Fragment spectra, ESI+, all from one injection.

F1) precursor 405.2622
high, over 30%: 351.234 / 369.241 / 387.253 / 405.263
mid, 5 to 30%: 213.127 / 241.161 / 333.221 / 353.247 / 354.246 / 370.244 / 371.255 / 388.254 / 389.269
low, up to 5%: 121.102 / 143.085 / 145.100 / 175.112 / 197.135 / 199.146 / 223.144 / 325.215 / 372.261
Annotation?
Likely formula C24H36O5 ([M+H]+, ion C24H37O5+). Eluted at 5.0 min.

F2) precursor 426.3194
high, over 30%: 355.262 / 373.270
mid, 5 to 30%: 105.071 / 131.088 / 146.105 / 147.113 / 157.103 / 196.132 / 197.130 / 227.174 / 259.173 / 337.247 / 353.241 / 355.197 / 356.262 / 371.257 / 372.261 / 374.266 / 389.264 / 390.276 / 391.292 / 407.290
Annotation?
Tentative composition C24H44NO5+. Eluted at 4.9 min.

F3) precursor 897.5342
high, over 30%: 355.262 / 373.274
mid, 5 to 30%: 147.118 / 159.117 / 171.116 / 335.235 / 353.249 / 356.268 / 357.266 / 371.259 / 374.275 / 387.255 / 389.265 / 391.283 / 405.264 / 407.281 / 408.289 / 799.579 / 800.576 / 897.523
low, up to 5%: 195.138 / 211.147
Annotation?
Small ions: 159.117 C12H15+, 147.118 C11H15+. No confident formula. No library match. Eluted at 4.9 min.

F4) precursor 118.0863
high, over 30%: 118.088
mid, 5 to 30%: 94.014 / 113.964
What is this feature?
Composition C5H12NO2+; not identified further. Eluted at 5.0 min.

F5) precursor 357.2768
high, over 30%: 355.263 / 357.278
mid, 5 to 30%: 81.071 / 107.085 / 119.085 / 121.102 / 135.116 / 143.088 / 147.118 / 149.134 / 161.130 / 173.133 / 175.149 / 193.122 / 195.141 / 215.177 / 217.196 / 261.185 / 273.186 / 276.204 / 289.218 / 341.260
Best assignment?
Tentative composition C24H37O2+. This scan alone may not settle the call. Eluted at 5.1 min.

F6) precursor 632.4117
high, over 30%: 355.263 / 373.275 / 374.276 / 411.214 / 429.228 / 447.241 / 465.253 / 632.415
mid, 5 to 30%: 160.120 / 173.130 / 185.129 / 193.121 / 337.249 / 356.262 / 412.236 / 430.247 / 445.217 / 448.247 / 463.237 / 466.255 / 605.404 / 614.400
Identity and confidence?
Precursor loses HCN to 605.404. No confident formula. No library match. Eluted at 5.2 min.

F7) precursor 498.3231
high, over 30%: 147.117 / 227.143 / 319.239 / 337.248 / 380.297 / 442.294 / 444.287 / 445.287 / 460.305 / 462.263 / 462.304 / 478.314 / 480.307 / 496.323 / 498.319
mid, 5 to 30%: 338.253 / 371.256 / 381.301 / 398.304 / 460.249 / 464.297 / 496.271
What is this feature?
Precursor loses 2 H2O to 462.304. Small ions: 147.117 C11H15+. No confident formula. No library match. Eluted at 5.0 min.

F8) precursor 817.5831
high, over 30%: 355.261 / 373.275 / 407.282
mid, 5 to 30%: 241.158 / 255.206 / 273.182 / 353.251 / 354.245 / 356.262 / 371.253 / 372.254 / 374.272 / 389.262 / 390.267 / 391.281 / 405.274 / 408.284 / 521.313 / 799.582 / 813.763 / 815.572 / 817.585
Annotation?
Tentative composition C48H81O10+. Eluted at 5.0 min.

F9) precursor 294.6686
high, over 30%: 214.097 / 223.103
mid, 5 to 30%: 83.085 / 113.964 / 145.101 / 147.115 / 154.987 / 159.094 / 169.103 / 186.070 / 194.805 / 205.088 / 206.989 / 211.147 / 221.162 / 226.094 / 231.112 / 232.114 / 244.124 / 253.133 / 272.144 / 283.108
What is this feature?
Small ions: 83.085 C6H11+. No confident formula. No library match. Eluted at 5.2 min.

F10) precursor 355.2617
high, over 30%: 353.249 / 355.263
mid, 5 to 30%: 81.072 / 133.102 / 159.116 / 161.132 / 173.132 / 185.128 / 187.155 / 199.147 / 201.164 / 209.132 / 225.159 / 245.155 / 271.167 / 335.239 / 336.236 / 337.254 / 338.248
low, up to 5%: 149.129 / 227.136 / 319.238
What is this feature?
Tentative composition C24H35O2+. Eluted at 5.4 min.

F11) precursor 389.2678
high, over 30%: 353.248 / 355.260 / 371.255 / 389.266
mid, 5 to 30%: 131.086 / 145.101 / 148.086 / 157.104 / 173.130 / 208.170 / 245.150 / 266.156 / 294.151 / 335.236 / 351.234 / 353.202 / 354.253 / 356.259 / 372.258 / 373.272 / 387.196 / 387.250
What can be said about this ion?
Precursor loses 2 H2O to 353.248, 3 H2O to 335.236. Small ions: 145.101 C11H13+, 131.086 C10H11+. No confident formula. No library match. Eluted at 5.1 min.

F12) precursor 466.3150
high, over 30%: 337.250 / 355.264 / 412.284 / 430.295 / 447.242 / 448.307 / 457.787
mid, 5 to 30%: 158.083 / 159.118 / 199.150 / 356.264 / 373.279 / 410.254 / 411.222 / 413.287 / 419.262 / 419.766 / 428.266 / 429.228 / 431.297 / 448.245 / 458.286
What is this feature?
Composition C26H44NO6+; not identified further. Eluted at 5.2 min.

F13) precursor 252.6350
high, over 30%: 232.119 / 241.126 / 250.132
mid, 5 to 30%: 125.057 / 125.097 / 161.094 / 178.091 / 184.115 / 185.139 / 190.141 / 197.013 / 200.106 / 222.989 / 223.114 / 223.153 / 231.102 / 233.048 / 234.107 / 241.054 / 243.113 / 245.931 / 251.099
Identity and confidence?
No confident formula. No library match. Eluted at 5.3 min.

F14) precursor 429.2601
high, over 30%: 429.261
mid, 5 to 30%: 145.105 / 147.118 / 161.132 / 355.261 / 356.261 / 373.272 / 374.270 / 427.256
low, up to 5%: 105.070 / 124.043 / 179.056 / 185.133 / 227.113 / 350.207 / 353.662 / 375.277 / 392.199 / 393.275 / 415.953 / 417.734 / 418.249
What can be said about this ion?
Tentative composition C24H38NaO5+. Eluted at 5.5 min.

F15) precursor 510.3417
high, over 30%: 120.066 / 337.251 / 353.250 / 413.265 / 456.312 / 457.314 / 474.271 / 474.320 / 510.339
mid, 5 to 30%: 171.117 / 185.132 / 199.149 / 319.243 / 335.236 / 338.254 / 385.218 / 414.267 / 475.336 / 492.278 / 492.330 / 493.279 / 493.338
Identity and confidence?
Tentatively Thr-CA, CC(O)C(NC(=O)CCC(C)C1CCC2C3C(O)CC4CC(O)CCC4(C)C3CC(O)C12C)C(=O)O or a related isomer (C28H47NO7, [M+H]+). Eluted at 5.1 min.

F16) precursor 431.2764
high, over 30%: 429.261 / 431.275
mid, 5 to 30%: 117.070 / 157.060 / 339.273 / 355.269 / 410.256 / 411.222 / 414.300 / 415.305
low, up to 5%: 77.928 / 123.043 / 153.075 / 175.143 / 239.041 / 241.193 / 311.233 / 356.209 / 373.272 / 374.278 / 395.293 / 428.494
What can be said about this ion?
Tentative composition C24H40NaO5+. Eluted at 5.5 min.

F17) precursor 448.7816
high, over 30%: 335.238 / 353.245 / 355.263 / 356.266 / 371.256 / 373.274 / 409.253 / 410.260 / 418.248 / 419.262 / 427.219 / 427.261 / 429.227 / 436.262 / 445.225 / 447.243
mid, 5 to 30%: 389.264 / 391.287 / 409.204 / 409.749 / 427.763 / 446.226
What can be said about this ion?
No confident formula. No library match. Eluted at 5.2 min.

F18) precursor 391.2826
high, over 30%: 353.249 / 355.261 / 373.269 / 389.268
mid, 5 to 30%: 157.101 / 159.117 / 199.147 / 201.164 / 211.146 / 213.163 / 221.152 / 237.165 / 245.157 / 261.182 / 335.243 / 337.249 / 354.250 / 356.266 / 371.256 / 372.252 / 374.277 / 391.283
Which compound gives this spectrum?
Composition C24H39O4+; not identified further. This scan alone may not settle the call. Eluted at 4.9 min.

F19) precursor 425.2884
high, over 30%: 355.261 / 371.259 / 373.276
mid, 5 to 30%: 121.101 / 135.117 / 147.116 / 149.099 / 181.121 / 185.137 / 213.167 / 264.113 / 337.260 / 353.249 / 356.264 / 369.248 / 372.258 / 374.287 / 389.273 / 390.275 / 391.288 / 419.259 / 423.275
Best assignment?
Likely formula C24H40O6 ([M+H]+, ion C24H41O6+). Eluted at 4.8 min.

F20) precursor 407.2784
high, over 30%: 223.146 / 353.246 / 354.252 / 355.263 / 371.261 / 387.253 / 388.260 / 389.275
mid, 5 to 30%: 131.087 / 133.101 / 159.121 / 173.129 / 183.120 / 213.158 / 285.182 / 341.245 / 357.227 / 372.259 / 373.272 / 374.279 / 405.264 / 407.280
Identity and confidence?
Likely formula C24H38O5 ([M+H]+, ion C24H39O5+). Eluted at 5.2 min.

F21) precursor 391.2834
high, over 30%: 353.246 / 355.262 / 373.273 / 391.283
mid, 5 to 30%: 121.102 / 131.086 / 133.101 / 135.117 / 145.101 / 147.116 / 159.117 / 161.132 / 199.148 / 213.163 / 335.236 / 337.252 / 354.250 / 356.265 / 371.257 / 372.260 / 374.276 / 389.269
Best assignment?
Composition C24H39O4+; not identified further. Eluted at 5.4 min.

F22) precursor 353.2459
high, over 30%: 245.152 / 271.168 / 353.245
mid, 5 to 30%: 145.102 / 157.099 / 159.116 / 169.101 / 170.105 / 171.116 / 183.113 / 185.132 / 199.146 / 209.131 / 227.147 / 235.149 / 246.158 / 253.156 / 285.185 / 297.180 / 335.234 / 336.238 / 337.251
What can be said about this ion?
Precursor loses C5H8 to 285.185. Small ions: 169.101 C13H13+, 145.102 C11H13+. No confident formula. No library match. Eluted at 5.4 min.

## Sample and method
Organism or sample type: Mus musculus
Acquired on: maXis
Sample: extract: ethanol-water (9:1); health: SI, NASH, obese; time: 11 months; antibiotics: none; treatment: high-fat diet; strain: C57Bl/6; material: feces; method: reverse phase C18, ESI positive, maXis Impact HD
Title: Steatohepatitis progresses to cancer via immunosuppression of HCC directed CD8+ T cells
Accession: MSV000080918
